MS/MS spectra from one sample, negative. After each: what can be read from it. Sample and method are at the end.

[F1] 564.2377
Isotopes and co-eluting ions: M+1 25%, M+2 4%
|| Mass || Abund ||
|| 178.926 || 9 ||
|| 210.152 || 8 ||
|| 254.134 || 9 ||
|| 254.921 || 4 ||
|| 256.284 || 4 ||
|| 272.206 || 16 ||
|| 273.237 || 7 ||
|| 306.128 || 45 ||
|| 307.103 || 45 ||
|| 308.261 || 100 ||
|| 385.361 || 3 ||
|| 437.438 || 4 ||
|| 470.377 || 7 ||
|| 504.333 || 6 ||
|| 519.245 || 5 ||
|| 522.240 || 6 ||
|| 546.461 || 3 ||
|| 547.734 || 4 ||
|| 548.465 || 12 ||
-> Tentative formulas, best first: C27H38N3O8S- (57% of fragment height). Elutes at 3828 s. CE 35.

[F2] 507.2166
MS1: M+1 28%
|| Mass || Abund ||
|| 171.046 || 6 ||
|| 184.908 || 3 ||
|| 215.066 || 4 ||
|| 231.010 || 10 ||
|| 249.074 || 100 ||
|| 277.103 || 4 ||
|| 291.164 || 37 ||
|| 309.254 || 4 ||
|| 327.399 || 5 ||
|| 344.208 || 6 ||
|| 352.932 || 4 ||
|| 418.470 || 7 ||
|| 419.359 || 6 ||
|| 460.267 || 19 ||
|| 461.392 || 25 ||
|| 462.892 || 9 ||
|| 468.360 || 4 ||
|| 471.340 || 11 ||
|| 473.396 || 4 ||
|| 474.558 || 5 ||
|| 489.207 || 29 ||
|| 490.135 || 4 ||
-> Neutral losses: H2O to 489.207. Tentative formulas, best first: C25H35N2O7S- (51% of fragment height). Top candidate: [M-H]- of C25H36N2O7S. If C25H35N2O7S-: peaks explained: 489.207 C25H33N2O6S-, 344.208 C17H30NO6-, 291.164 C14H27O4S-, 171.046 C11H7O2-. Elutes at 3785 s. CE 35.

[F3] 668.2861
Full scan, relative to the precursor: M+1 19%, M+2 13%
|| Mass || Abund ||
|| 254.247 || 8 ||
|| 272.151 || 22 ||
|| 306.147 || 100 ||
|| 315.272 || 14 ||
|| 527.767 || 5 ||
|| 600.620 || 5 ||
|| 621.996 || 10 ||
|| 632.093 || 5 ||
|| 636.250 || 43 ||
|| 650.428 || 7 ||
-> Tentative formulas, best first: C31H46N3O11S- (45% of fragment height). Elutes at 3945 s. CE 35.

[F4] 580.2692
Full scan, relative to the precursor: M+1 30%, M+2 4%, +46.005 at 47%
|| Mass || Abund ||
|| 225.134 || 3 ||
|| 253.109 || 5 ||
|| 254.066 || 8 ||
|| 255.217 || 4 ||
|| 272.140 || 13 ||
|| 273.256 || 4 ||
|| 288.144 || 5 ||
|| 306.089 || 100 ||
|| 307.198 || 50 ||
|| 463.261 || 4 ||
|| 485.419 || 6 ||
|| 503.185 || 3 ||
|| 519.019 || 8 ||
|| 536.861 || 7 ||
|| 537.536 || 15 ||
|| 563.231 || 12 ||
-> Tentative formulas, best first: C28H42N3O8S- (69% of fragment height). Elutes at 3821 s. CE 35.

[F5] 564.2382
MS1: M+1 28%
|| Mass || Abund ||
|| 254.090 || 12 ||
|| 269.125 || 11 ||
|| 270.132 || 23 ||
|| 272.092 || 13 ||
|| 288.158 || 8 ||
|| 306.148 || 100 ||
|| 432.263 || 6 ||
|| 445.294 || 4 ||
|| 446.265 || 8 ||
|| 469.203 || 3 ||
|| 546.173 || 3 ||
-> Tentative formulas, best first: C27H38N3O8S- (82% of fragment height). Elutes at 3841 s. CE 35.

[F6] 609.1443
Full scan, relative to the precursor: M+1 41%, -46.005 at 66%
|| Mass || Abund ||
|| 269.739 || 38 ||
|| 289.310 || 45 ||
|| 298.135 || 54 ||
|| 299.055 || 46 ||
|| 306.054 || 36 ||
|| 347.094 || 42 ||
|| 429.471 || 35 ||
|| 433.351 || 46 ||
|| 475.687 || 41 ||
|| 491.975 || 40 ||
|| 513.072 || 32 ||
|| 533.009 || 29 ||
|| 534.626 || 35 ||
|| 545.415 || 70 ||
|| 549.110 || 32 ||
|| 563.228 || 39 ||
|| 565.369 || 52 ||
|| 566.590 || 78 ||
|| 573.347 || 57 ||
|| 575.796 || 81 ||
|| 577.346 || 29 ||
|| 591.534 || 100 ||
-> Tentative composition C27H29O16-. This scan alone may not settle the call. Much of the strong signal is not assigned to this ion. Elutes at 3834 s. CE 35.

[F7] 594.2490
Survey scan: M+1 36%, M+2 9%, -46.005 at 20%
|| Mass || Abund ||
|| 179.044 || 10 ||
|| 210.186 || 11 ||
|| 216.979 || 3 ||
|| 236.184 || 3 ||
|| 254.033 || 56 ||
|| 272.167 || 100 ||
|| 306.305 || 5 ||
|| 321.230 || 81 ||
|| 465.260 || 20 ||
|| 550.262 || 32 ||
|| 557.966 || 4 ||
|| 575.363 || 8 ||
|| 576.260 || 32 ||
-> Tentative formulas, best first: C28H40N3O9S- (69% of fragment height). Elutes at 3932 s. CE 35.

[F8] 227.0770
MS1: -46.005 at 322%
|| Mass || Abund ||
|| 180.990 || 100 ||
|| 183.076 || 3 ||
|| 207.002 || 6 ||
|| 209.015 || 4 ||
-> Tentative composition C7H15O8-. This ion alone may not settle the call. Much of the strong signal is not assigned to this ion. Elutes at 3817 s. CE 35.

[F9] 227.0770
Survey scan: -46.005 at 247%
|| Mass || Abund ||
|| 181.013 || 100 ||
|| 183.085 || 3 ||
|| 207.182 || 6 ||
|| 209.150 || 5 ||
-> Tentative composition C7H15O8-. This scan alone may not settle the call. Much of the strong signal is not assigned to this ion. Elutes at 3849 s. CE 35.

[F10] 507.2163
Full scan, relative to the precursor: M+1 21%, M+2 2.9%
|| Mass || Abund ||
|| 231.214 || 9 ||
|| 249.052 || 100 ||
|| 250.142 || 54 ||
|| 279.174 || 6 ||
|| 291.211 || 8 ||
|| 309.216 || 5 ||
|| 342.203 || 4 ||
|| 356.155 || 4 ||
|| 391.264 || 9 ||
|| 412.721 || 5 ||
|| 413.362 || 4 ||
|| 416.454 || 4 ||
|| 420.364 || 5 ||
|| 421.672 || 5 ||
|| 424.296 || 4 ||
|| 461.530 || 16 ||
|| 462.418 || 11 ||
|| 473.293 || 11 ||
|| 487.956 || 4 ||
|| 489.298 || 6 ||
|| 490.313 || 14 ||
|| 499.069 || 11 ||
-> Tentative formulas, best first: C25H35N2O7S- (41% of fragment height). Elutes at 3790 s. CE 35.

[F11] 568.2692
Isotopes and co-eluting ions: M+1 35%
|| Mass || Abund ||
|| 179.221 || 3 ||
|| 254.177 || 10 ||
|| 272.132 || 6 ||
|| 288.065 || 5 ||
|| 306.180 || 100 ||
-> Tentative formulas, best first: C33H40F2NO3S- (75% of fragment height). Elutes at 3859 s. CE 35.

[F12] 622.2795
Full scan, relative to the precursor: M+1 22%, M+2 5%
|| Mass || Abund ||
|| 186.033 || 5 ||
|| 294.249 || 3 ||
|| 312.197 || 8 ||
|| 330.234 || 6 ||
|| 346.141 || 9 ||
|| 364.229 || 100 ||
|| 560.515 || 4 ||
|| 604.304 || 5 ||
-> Tentative formulas, best first: C31H45NO10P- (59% of fragment height). Elutes at 3846 s. CE 35.

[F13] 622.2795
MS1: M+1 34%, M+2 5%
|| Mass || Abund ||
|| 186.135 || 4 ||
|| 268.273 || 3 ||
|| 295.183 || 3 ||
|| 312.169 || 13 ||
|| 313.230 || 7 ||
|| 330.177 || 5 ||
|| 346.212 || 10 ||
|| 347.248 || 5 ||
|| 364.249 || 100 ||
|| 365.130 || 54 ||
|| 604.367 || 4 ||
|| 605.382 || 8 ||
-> Tentative formulas, best first: C30H44N3O9S- (73% of fragment height). Elutes at 3851 s. CE 35.

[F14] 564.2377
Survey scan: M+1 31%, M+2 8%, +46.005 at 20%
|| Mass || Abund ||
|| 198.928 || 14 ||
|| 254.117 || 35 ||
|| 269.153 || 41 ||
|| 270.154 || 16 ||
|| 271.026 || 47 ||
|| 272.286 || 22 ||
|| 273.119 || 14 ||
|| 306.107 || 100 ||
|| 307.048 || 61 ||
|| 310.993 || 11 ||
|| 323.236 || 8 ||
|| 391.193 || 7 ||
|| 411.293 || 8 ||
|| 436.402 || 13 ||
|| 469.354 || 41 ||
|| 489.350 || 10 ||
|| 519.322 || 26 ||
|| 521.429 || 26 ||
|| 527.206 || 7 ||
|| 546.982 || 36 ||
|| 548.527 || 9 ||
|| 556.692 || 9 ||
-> Tentative formulas, best first: C28H39NO9P- (53% of fragment height). Elutes at 3857 s. CE 35.

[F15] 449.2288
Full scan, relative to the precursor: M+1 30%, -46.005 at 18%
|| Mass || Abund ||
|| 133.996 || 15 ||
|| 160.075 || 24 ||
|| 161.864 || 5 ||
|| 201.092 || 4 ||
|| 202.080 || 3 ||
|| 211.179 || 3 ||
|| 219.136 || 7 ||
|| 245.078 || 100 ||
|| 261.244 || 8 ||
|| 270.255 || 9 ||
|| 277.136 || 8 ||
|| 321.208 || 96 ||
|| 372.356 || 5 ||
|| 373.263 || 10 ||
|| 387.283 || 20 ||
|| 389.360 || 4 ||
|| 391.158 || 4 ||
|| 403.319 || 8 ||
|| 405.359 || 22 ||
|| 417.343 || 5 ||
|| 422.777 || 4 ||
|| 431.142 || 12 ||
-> Tentative composition C23H33N2O7-. Confidence 0.66. Elutes at 3933 s. CE 35.
Peak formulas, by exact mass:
  201.092 C13H13O2-
  219.136 C9H19N2O4-
  245.078 C9H13N2O6-
  321.208 C19H29O4-

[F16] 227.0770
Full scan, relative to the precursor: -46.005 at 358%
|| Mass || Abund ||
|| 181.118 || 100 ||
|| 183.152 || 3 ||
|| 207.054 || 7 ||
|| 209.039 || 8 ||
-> Ion formula C7H15O8-; adduct and structure open. This ion alone may not settle the call. Much of the strong signal is not assigned to this ion. Elutes at 3930 s. CE 35.

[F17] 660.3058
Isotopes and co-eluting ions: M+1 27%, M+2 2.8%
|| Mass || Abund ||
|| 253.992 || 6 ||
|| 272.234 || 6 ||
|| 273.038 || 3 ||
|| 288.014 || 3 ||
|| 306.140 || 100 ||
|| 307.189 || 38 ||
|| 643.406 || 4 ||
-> Tentative formulas, best first: C38H44F2N3O3S- (87% of fragment height). Elutes at 3803 s. CE 35.

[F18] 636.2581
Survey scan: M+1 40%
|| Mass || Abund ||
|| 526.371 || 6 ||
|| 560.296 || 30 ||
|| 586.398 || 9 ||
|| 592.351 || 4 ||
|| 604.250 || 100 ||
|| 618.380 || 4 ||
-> Tentative formulas, best first: C39H39FNO4S- (58% of fragment height). Elutes at 3907 s. CE 35.

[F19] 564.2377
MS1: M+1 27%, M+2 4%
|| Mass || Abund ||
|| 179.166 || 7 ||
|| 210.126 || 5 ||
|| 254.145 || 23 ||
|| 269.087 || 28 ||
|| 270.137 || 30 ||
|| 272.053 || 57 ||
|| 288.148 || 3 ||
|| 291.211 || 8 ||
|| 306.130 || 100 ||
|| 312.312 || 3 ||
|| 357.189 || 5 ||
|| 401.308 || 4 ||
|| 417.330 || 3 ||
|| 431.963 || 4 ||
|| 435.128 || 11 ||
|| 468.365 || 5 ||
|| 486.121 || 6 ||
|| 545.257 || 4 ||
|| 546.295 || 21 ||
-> Tentative formulas, best first: C27H38N3O8S- (66% of fragment height). Elutes at 3805 s. CE 35.

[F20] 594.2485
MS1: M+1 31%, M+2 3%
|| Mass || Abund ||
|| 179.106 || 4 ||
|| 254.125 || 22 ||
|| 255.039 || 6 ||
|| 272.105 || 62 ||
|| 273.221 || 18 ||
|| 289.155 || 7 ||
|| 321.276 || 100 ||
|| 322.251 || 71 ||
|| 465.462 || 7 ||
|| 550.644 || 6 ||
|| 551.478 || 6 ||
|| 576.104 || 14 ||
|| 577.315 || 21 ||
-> Tentative formulas, best first: C24H40N3O14- (68% of fragment height); C28H40N3O9S- (68% of fragment height). Elutes at 3899 s. CE 35.

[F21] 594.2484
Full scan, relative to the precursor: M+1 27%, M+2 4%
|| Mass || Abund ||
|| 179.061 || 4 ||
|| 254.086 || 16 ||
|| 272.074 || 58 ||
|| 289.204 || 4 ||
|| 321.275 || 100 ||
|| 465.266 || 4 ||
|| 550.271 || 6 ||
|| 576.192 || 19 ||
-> Tentative formulas, best first: C28H40N3O9S- (79% of fragment height). Elutes at 3864 s. CE 35.

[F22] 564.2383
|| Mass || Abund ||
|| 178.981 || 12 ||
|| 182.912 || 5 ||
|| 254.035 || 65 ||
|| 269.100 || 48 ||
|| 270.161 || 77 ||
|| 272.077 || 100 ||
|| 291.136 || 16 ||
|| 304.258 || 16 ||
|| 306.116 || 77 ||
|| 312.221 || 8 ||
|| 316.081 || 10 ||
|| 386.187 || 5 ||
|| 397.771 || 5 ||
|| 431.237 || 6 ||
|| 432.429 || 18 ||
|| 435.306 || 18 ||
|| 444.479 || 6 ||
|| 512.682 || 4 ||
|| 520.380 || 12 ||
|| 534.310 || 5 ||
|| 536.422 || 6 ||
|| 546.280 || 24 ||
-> Tentative formulas, best first: C27H38N3O8S- (67% of fragment height). The spectrum may be mixed. Elutes at 3891 s. CE 35.

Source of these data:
Listed for the study as a whole: Petroselinum crispum, blank sample
Instrument: LTQ-FT (Thermo Fisher Scientific)
Sample metadata: cultivar: Paramount; treatment: cultivation shelf grown; organism: Petroselinum crispum; tissue: root
Project: LC-MS analysis of parsley
Repository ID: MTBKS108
